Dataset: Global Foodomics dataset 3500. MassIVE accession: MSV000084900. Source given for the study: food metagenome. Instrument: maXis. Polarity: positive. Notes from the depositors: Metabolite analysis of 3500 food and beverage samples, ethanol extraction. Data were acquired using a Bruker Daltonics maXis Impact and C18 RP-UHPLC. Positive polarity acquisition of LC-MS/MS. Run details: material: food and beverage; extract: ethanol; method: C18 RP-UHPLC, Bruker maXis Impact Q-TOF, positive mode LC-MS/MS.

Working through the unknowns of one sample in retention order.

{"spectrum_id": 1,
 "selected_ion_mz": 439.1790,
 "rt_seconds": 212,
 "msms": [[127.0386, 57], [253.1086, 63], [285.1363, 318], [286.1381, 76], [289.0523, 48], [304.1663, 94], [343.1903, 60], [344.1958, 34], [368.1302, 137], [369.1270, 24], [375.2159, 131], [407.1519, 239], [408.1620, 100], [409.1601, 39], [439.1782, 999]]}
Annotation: Mass differences fit CH4O to 407.1519. Tentative formulas, best first: C23H27N4O3S+ (95% of fragment height). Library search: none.

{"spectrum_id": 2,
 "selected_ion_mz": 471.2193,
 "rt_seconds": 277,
 "msms": [[137.0566, 56, "C6H10NaO2+"], [333.0784, 46], [335.0914, 248], [429.1556, 50], [471.2172, 999, "precursor"]]}
Annotation: Likely formula C21H36O10 ([M+Na]+, ion C21H36NaO10+).
Possible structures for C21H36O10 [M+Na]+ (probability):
- Linalyl beta-vicianoside, C=CC(C)(CCC=C(C)C)OC1OC(COC2OCC(O)C(O)C2O)C(O)C(O)C1O (0.26)
- C=CC(C)(CCC=C(C)C)OC1OC(COC2OC(CO)C(O)C2O)C(O)C(O)C1O (0.10)
- CC(C)=CCCC(C)=CCOC1OC(COC2OC(CO)C(O)C2O)C(O)C(O)C1O (0.04)
- none of these (0.60)

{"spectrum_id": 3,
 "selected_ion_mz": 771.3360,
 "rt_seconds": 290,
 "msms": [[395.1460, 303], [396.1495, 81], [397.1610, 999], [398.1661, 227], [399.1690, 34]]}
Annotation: [2M+Na]+ of C21H26O6; probably Hexahydrocurcumin, COc1cc(CCC(=O)CC(O)CCc2ccc(O)c(OC)c2)ccc1O or a near isomer. Another ion of the same compound would help confirm this.

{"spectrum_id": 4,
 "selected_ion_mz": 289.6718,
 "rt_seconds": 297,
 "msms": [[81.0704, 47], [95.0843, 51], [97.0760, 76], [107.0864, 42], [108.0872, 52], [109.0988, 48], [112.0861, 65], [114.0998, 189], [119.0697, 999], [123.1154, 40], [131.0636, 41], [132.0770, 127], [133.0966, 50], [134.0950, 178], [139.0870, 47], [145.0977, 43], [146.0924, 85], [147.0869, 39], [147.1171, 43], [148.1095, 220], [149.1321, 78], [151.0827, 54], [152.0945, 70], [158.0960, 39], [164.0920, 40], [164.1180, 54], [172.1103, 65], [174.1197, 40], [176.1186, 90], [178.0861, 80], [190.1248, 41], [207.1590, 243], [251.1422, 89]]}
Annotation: Formula: undetermined. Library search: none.

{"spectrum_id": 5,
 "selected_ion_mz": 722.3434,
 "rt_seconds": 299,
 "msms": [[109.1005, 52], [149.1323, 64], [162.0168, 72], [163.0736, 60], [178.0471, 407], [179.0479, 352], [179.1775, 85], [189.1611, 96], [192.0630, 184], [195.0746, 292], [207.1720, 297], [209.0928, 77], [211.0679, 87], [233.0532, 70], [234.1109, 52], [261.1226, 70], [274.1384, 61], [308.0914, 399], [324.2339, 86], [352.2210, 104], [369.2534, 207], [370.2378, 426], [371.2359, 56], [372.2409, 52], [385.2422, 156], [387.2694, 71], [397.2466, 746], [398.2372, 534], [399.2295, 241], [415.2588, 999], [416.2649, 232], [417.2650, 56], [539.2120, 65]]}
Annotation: Mass differences fit C12H20O10 to 398.2372. Small ions: 149.1323 C11H17+, 109.1005 C8H13+. Formula: undetermined. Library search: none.

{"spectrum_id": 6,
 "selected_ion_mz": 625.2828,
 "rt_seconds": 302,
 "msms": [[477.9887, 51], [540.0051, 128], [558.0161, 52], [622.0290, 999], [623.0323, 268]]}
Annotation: Composition C29H46NaO13+; not identified further. Another ion of the same compound would help confirm this. Some main peaks are unassigned, so the spectrum may be mixed.

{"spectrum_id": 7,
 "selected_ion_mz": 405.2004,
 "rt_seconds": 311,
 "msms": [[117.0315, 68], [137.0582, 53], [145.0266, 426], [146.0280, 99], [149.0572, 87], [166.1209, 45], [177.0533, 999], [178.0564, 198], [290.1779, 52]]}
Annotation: Tentative formulas, best first: C21H29N2O6+ (91% of fragment height). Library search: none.

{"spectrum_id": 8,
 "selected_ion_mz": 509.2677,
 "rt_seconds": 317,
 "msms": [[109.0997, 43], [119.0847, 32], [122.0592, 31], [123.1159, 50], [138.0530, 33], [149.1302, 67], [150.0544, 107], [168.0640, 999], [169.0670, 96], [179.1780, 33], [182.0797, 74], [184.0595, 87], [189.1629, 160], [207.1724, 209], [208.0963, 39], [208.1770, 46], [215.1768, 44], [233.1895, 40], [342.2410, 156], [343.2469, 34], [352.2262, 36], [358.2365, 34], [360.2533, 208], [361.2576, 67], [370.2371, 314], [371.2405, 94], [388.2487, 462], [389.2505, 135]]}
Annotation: Best ion formula, uncertain: C25H42NaO9+. The call may need more than this one scan.

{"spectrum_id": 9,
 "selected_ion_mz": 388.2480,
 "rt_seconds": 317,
 "msms": [[106.0651, 31], [123.1149, 40, "C9H15+"], [137.0563, 43], [138.0533, 78, "C7H8NO2+"], [149.1328, 31], [150.0543, 90, "C8H8NO2+"], [167.0702, 61, "C9H11O3+"], [168.0647, 999, "C8H10NO3+"], [169.0666, 107], [182.0795, 85, "C9H12NO3+"], [208.0946, 65, "C11H14NO3+"], [342.2412, 181, "C22H32NO2+ (CH2O2 lost)"], [352.2242, 35], [360.2514, 121, "C22H34NO3+ (CO lost)"], [361.2541, 46], [370.2381, 192, "C23H32NO3+ (H2O lost)"], [371.2441, 32], [388.2493, 237, "precursor"]]}
Annotation: Likely formula C23H33NO4 ([M+H]+, ion C23H34NO4+).

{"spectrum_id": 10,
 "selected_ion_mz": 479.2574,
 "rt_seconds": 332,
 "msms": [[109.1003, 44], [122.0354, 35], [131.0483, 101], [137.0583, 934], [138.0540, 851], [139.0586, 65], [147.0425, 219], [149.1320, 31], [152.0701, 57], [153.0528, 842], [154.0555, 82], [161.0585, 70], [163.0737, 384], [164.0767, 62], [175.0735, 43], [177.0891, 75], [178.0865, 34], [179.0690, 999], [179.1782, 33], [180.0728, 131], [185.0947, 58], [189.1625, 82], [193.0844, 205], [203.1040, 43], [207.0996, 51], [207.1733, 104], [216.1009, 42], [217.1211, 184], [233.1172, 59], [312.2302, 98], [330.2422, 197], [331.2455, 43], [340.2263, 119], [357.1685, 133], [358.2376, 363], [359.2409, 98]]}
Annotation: Tentative formulas, best first: C25H39N2O5S+ (100% of fragment height). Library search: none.

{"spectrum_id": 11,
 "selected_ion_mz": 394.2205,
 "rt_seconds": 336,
 "msms": [[117.0333, 44, "C8H5O+"], [137.0579, 999, "C8H9O2+"], [138.0602, 70], [144.0650, 45, "C6H10NO3+"], [145.0250, 110], [152.1439, 37], [154.1227, 47, "C9H16NO+"], [170.1486, 45], [172.1326, 77, "C9H18NO2+"], [177.0523, 295, "C10H9O3+"], [198.1126, 39], [200.1281, 98, "C10H18NO3+"], [216.1555, 72, "C11H22NO3+"], [258.1646, 40], [296.1415, 42], [392.2025, 41]]}
Annotation: Best ion formula, uncertain: C21H32NO6+.

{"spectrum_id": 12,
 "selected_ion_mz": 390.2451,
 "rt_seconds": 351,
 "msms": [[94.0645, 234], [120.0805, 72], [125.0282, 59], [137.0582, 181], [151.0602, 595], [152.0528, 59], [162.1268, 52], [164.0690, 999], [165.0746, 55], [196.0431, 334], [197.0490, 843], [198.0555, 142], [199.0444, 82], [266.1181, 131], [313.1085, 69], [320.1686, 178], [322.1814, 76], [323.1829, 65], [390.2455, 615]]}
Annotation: Small ions: 162.1268 C11H16N+, 120.0805 C8H10N+, 94.0645 C6H8N+. Tentative formulas, best first: C23H36NO2S+ (88% of fragment height). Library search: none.

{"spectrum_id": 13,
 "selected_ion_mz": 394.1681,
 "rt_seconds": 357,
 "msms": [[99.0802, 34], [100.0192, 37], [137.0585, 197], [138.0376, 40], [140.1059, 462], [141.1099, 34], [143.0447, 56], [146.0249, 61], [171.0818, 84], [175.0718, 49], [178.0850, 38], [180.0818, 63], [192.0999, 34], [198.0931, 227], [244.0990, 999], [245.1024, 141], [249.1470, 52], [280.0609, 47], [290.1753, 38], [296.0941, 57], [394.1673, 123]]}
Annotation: Tentative formulas, best first: C20H28NO5S+ (90% of fragment height). If right, neutral C20H27NO5S, [M+H]+. Under C20H28NO5S+: fragment formulas: 296.0941 C14H18NO4S+, 280.0609 C13H14NO4S+, 249.1470 C15H21O3+, 244.0990 C11H18NO3S+, 198.0931 C10H16NOS+, 180.0818 C10H14NS+, 171.0818 C9H15OS+, 146.0249 C5H8NO2S+, 140.1059 C8H14NO+, 137.0585 C8H9O2+. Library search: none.

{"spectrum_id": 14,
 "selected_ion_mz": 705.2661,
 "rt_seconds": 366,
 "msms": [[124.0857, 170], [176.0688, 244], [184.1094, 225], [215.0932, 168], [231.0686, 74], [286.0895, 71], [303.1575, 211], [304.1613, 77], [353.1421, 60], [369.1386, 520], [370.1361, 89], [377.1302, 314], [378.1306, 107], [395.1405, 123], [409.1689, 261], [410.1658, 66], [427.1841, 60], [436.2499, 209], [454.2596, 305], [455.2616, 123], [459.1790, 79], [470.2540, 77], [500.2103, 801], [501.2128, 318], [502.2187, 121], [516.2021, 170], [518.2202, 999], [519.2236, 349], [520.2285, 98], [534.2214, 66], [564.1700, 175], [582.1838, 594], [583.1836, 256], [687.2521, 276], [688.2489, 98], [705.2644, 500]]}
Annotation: Mass differences fit H2O to 687.2521. Tentative formulas, best first: C37H41N2O12+ (100% of fragment height). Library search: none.

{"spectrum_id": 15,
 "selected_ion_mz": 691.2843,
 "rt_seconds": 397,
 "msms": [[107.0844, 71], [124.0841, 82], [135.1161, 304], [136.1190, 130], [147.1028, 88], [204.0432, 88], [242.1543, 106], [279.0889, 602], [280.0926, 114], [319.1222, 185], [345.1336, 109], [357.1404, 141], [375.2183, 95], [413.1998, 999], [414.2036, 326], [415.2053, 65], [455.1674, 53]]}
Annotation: Small ions: 135.1161 C10H15+. Formula: undetermined. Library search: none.

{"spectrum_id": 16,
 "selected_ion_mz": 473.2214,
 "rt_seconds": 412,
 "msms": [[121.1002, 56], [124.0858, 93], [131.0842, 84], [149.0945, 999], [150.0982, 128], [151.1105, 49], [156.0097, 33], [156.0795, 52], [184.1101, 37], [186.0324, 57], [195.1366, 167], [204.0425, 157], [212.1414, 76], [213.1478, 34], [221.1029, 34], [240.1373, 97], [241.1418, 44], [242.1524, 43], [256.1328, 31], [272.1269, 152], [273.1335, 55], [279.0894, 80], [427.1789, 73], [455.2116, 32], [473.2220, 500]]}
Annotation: Tentative formulas, best first: C24H33N4O4S+ (100% of fragment height). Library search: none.
